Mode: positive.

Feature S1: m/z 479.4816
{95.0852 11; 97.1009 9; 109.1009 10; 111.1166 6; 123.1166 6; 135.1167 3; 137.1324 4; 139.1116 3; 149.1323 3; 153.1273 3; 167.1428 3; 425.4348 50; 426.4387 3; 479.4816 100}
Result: Best ion formula, uncertain: C32H63O2+. It comes off at 63.8 min.
Annotated peaks: 479.4816 = C32H63O2+ (precursor); 425.4348 = C28H57O2+ loss of C4H6; 167.1428 = C11H19O+; 153.1273 = C10H17O+; 149.1323 = C11H17+; 139.1116 = C9H15O+; 137.1324 = C10H17+; 135.1167 = C10H15+; 123.1166 = C9H15+; 111.1166 = C8H15+; 109.1009 = C8H13+; 97.1009 = C7H13+; 95.0852 = C7H11+

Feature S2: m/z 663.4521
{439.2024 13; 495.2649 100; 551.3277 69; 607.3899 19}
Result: Likely Tris(2,4-di-tert-butylphenyl)phosphate, CC(C)(C)c1ccc(OP(=O)(Oc2ccc(C(C)(C)C)cc2C(C)(C)C)Oc2ccc(C(C)(C)C)cc2C(C)(C)C)c(C(C)(C)C)c1 or a close isomer (C42H63O4P, [M+H]+). Likely class: Organic phosphoric acids and derivatives. It comes off at 63.3 min.
Annotated peaks: 607.3899 = C38H56O4P+ loss of C4H8; 551.3277 = C34H48O4P+; 495.2649 = C30H40O4P+; 439.2024 = C26H32O4P+
Possible structures for C42H63O4P [M+H]+ (probability): Tris(2,4-di-tert-butylphenyl)phosphate, CC(C)(C)c1ccc(OP(=O)(Oc2ccc(C(C)(C)C)cc2C(C)(C)C)Oc2ccc(C(C)(C)C)cc2C(C)(C)C)c(C(C)(C)C)c1, p=0.40; tris(3,5-ditert-butylphenyl) phosphate, CC(C)(C)c1cc(OP(=O)(Oc2cc(C(C)(C)C)cc(C(C)(C)C)c2)Oc2cc(C(C)(C)C)cc(C(C)(C)C)c2)cc(C(C)(C)C)c1, p=0.04; not listed, p=0.56

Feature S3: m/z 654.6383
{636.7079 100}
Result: Ion C41H84NO4+, likely [M+NH4]+ of C41H80O4; structure open. Much of the strong signal is not assigned to this ion. It comes off at 62.7 min.

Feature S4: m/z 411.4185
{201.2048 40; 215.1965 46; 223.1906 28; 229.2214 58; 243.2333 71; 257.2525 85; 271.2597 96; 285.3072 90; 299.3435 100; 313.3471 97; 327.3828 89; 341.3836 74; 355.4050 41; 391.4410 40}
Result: Best ion formula, uncertain: C27H55O2+. A better scan would help confirm this. Much of the strong signal is not assigned to this ion. It comes off at 62.8 min.

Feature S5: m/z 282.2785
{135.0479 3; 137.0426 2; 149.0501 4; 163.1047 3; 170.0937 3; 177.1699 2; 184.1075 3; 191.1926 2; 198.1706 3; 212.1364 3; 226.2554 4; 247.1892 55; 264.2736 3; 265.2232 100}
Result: Best ion formula, uncertain: C18H36NO+. Much of the strong signal is not assigned to this ion. It comes off at 63.2 min.

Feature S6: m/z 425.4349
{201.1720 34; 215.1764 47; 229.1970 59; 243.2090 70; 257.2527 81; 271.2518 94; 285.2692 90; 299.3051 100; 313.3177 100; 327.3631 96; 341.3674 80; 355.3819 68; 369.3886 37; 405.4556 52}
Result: Best ion formula, uncertain: C28H57O2+. Much of the strong signal is not assigned to this ion. It comes off at 63.9 min.

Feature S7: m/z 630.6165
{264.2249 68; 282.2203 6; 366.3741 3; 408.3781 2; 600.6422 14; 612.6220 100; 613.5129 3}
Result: Ion formula C42H80NO2+; adduct and structure open. A better scan would help confirm this. Much of the strong signal is not assigned to this ion. It comes off at 64.0 min.

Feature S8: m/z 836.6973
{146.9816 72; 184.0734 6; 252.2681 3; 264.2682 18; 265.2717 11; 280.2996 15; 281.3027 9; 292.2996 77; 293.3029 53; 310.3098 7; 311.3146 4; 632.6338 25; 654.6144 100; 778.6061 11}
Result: Probably HexCer 44:3;O2, C50H93NO8, as [M+H]+. It comes off at 62.8 min.
Annotated peaks: 632.6338 = C42H82NO2+; 310.3098 = C20H40NO+; 292.2996 = C20H38N+; 280.2996 = C19H38N+; 264.2682 = C18H34N+

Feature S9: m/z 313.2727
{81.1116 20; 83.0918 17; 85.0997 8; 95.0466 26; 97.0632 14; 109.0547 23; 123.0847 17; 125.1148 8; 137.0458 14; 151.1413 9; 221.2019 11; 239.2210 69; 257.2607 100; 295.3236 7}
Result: Ion formula C19H37O3+; adduct and structure open. A better scan would help confirm this. It comes off at 63.6 min.

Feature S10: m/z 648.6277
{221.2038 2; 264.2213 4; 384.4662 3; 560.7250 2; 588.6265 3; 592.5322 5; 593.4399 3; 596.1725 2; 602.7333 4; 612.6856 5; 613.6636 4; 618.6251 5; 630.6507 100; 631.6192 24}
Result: Best ion formula, uncertain: C42H82NO3+. It comes off at 64.0 min.

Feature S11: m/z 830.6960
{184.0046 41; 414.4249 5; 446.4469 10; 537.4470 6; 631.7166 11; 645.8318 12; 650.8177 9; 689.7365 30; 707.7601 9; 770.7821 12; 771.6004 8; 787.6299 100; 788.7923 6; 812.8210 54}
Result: Best ion formula, uncertain: C48H97NO7P+. A better scan would help confirm this. Much of the strong signal is not assigned to this ion. It comes off at 62.9 min.

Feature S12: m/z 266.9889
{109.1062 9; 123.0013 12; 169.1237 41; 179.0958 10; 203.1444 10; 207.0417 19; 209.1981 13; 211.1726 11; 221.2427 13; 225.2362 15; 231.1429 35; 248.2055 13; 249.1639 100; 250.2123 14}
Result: Reads as inorganic or metal-containing ion. A better scan would help confirm this. It comes off at 63.4 min.

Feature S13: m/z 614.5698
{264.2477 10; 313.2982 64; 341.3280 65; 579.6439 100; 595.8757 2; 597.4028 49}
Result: Best ion formula, uncertain: C37H76NO5+. Much of the strong signal is not assigned to this ion. It comes off at 63.5 min.

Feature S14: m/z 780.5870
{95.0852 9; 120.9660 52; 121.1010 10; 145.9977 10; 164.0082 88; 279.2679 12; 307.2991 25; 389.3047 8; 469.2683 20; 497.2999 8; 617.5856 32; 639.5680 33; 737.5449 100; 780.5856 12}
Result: Mass differences fit C2H8NO4P to 639.5680. Small ions: 121.1010 C9H13+, 95.0852 C7H11+. Formula: undetermined. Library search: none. It comes off at 63.3 min.

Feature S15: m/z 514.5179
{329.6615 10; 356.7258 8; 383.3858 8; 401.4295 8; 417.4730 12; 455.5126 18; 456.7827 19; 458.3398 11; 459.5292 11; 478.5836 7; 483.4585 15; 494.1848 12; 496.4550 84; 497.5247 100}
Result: Best ion formula, uncertain: C32H68NO3+. A better scan would help confirm this. Much of the strong signal is not assigned to this ion. It comes off at 64.0 min.

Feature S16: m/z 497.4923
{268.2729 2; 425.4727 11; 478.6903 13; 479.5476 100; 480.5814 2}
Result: Best ion formula, uncertain: C32H65O3+. A better scan would help confirm this. It comes off at 64.0 min.

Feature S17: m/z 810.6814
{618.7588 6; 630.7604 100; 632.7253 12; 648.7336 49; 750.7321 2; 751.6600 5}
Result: Ion formula C48H92NO8+; adduct and structure open. A better scan would help confirm this. Much of the strong signal is not assigned to this ion. It comes off at 62.8 min.

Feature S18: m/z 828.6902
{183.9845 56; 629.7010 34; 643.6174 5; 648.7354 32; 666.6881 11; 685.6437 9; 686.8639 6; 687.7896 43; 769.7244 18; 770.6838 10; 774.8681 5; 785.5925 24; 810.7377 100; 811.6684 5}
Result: Best ion formula, uncertain: C48H94NO9+. A better scan would help confirm this. It comes off at 62.8 min.

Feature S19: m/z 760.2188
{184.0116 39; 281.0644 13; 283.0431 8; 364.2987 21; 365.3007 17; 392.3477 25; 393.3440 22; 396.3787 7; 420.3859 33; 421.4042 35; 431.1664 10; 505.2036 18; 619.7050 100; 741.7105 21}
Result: Reads as siloxane background ion. A better scan would help confirm this. It comes off at 63.7 min.

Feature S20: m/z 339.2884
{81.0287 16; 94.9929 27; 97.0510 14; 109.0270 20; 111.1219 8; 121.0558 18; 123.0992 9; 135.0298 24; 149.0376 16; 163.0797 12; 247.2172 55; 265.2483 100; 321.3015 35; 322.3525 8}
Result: Ion formula C21H39O3+; adduct and structure open. A better scan would help confirm this. It comes off at 63.8 min.

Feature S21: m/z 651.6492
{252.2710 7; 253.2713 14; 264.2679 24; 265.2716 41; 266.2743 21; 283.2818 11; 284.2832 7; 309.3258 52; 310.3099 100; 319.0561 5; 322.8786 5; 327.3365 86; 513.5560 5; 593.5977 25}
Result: Reads as inorganic or metal-containing ion. A better scan would help confirm this. It comes off at 62.9 min.

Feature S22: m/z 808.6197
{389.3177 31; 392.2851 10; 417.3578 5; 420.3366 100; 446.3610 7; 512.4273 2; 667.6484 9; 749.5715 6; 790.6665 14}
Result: Ion formula C47H87NO7P+; adduct and structure open. Likely class: Glycerophospholipids. A better scan would help confirm this. It comes off at 63.1 min.
Annotated peaks: 446.3610 = C28H48NO3+

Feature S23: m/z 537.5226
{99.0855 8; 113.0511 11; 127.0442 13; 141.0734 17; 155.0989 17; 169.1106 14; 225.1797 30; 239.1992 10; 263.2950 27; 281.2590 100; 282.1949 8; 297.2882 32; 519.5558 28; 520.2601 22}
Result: Best ion formula, uncertain: C35H69O3+. This ion alone may not settle the call. It comes off at 63.5 min.

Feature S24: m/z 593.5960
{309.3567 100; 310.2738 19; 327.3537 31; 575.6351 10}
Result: Best ion formula, uncertain: C38H77N2O2+. A better scan would help confirm this. Much of the strong signal is not assigned to this ion. It comes off at 62.9 min.

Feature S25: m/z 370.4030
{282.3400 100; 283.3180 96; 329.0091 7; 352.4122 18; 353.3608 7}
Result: Ion formula C24H52NO+; adduct and structure open. A better scan would help confirm this. Much of the strong signal is not assigned to this ion. It comes off at 64.0 min.

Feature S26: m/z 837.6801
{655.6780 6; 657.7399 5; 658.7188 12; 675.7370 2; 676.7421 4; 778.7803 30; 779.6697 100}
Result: Ion formula C47H95N2NaO6P+; adduct and structure open. A better scan would help confirm this. It comes off at 62.7 min.

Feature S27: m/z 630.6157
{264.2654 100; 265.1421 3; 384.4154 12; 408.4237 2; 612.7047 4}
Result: Best ion formula, uncertain: C42H80NO2+. Much of the strong signal is not assigned to this ion. It comes off at 63.0 min.

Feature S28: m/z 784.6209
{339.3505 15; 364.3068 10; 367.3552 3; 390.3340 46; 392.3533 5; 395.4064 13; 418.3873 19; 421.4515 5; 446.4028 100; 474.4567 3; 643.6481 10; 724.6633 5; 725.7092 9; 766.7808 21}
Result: Best ion formula, uncertain: C45H87NO7P+. A better scan would help confirm this. It comes off at 63.4 min.
Annotated peaks: 418.3873 = C24H52NO4+; 392.3533 = C25H46NO2+

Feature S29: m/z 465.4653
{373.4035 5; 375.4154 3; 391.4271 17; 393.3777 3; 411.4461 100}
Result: Best ion formula, uncertain: C31H61O2+. This ion alone may not settle the call. It comes off at 62.8 min.

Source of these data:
Sample origin: Homo sapiens
Acquired on: LTQ Orbitrap Velos
This injection: method: lipidomics, positive mode; material: Calu-3 2B4 cells; time: 7 hours; treatment: icMERS-CoV infection
Data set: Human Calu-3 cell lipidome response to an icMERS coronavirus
